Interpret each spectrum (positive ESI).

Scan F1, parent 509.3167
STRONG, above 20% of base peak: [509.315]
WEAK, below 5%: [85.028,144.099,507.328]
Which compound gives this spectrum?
Ion formula C30H47NaO3P+; adduct and structure open. Another ion of the same compound would help confirm this. Eluted at 10.0 min.

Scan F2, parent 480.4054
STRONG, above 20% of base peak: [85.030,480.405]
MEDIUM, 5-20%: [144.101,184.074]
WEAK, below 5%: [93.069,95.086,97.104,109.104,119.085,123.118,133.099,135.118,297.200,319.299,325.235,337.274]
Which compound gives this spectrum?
Ion formula C29H54NO4+; adduct and structure open. A better scan would help confirm this. Eluted at 8.3 min.

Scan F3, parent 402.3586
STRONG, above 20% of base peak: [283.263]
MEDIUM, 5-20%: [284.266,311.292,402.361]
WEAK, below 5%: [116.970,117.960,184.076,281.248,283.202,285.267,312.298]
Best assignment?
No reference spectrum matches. Candidate ion formulas, none certain: C23H48NO4+ (score 0.58, explains 46%). Eluted at 9.9 min.

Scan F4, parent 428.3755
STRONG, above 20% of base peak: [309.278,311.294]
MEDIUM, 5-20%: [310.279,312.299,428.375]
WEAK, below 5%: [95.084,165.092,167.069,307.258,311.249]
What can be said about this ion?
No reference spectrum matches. Candidate ion formulas, none certain: C25H50NO4+ (score 0.38, explains 56%). Eluted at 10.7 min.

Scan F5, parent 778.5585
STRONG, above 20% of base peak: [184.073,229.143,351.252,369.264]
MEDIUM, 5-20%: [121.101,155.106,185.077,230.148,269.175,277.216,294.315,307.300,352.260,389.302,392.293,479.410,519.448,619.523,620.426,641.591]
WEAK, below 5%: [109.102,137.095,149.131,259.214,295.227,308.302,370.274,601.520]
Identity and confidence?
Likely the lipid PE O-36:2;O3 (C41H80NO10P, [M+H]+). Eluted at 8.8 min.
Peak assignments: 109.102 C8H13+; 121.101 C9H13+; 155.106 C9H15O2+; 229.143 C12H21O4+; 269.175 C15H25O4+; 277.216 C18H29O2+; 294.315 C20H40N+; 295.227 C18H31O3+; 307.300 C21H39O+; 351.252 C21H35O4+; 352.260 C17H39NO4P+; 369.264 C21H37O5+; 479.410 C30H55O4+; 601.520 C39H69O4+; 619.523 C39H72O3P+; 620.426 C32H63NO8P+

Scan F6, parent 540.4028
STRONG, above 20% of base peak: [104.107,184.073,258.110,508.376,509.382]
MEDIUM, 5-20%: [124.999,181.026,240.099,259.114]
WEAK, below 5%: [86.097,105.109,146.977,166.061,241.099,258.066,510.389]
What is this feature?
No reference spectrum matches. No confident formula. Losses from the precursor: CH4O to 508.376. Low-mass fragments fit 104.107 C5H14NO+. Eluted at 7.8 min.

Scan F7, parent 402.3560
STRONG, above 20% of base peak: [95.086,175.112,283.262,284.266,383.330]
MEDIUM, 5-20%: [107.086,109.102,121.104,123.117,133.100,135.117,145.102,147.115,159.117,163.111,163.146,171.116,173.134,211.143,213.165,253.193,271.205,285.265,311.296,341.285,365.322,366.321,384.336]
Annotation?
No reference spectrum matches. Candidate ion formulas, none certain: C23H48NO4+ (score 0.35, explains 55%). Low-mass fragments fit 171.116 C13H15+, 159.117 C12H15+, 135.117 C10H15+, 123.117 C9H15+, 109.102 C8H13+, 107.086 C8H11+, 95.086 C7H11+. Eluted at 9.4 min.

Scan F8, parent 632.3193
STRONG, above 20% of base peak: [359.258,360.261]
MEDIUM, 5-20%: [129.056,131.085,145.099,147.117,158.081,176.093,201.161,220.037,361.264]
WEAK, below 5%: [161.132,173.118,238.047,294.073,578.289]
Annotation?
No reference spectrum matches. No confident formula. Low-mass fragments fit 147.117 C11H15+, 131.085 C10H11+. Eluted at 6.4 min.

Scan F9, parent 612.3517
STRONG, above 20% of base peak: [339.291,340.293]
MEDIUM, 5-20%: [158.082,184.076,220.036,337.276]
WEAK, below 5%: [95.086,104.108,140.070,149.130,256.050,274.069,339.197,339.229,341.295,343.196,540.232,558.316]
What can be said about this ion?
Best ion formula, uncertain: C28H55NO11P+. Eluted at 7.0 min.
Peak assignments: 220.036 C11H8O5+•; 337.276 C21H37O3+; 339.291 C21H39O3+

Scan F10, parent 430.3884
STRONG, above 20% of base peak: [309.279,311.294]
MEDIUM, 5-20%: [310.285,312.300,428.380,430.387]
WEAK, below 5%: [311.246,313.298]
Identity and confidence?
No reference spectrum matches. Candidate ion formulas, none certain: C25H52NO4+ (score 0.22, explains 40%). Eluted at 11.1 min.

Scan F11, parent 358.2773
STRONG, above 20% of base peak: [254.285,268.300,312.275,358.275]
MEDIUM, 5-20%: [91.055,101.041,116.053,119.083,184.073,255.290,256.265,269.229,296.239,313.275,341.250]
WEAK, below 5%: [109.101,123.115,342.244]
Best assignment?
Ion C20H40NO2S+, likely [M+H]+ of C20H39NO2S; structure open. Eluted at 8.4 min.
Peak assignments: 101.041 C5H9S+; 109.101 C8H13+; 116.053 C5H10NS+; 254.285 C17H36N+; 268.300 C18H38N+ loss of C2H2O2S; 269.229 C17H33S+ loss of C3H7NO2; 296.239 C18H34NS+ loss of C2H6O2; 341.250 C20H37O2S+ loss of NH3; 342.244 C19H36NO2S+ loss of CH4; 358.275 C20H40NO2S+ precursor
Candidates for C20H39NO2S [M+H]+, with the chance of each: 0.19 CCCCCCCCCCCCCCCCC1NC(C(=O)O)CS1 (in silico); 0.81 none of these

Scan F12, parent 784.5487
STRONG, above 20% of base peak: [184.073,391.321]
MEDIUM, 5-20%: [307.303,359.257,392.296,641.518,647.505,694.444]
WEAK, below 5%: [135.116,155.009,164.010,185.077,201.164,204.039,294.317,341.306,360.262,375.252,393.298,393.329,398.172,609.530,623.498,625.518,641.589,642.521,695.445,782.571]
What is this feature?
Best ion formula, uncertain: C43H79NO9P+. Likely class: Glycerophospholipids. Eluted at 10.3 min.
Peak assignments: 341.306 C21H41O3+; 359.257 C23H35O3+; 391.321 C25H43O3+; 392.296 C27H38NO+

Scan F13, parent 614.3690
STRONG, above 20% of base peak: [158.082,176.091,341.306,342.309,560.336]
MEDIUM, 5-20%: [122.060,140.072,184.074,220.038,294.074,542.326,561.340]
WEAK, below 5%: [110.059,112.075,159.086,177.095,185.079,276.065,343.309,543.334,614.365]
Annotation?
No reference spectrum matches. No confident formula. Losses from the precursor: 3 H2O to 560.336. Low-mass fragments fit 158.082 C7H12NO3+. Eluted at 7.5 min.

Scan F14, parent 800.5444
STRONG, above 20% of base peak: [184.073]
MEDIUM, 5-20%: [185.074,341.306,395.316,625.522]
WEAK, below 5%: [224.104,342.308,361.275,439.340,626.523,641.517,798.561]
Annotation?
Best ion formula, uncertain: C43H79NO10P+. Eluted at 10.5 min.
Peak assignments: 341.306 C21H41O3+; 395.316 C24H43O4+; 625.522 C41H69O4+

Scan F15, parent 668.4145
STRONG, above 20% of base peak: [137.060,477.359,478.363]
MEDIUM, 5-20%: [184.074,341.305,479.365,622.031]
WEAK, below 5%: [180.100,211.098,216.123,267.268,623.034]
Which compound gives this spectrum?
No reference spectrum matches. Candidate ion formulas, none certain: C32H63NO11P+ (score 0.42, explains 76%). Eluted at 7.9 min.

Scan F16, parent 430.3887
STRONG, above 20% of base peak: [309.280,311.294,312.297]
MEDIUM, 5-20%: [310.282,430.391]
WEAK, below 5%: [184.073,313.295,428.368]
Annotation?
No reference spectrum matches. Candidate ion formulas, none certain: C25H52NO4+ (score 0.14, explains 40%). Eluted at 9.5 min.

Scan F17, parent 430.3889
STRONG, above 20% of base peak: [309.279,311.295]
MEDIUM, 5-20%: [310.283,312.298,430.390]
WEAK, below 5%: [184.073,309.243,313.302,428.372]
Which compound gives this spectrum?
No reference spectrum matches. Candidate ion formulas, none certain: C25H52NO4+ (score 0.47, explains 47%). Eluted at 10.0 min.

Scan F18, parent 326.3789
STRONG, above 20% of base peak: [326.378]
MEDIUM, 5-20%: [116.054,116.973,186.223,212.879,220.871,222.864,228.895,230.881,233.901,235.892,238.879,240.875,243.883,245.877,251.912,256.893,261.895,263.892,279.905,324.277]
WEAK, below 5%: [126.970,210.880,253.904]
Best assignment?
Ion formula C22H48N+; adduct and structure open. A better scan would help confirm this. Eluted at 10.8 min.

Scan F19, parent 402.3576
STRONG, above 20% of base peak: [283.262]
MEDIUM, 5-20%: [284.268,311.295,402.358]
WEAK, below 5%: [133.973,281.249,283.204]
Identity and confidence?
Best ion formula, uncertain: C23H48NO4+. Eluted at 11.0 min.
Peak assignments: 283.262 C18H35O2+; 311.295 C20H39O2+ loss of C3H9NO2; 402.358 C23H48NO4+ precursor

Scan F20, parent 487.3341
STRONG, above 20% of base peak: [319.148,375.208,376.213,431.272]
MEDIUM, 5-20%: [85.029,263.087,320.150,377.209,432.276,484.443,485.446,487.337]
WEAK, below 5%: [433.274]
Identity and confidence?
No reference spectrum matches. No confident formula. Losses from the precursor: C4H8 to 431.272. Low-mass fragments fit 85.029 C4H5O2+. Eluted at 10.0 min.

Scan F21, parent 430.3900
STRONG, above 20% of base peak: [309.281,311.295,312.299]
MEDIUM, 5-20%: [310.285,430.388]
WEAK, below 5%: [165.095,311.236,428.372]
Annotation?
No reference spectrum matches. Candidate ion formulas, none certain: C25H52NO4+ (score 0.52, explains 40%). Eluted at 10.5 min.

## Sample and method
Source given for the study: food metagenome
Instrument: maXis
Preparation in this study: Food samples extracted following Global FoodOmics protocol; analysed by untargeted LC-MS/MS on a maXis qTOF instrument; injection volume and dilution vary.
Material: ground bison
Dataset: GFOP - subsets - Qemistree
MassIVE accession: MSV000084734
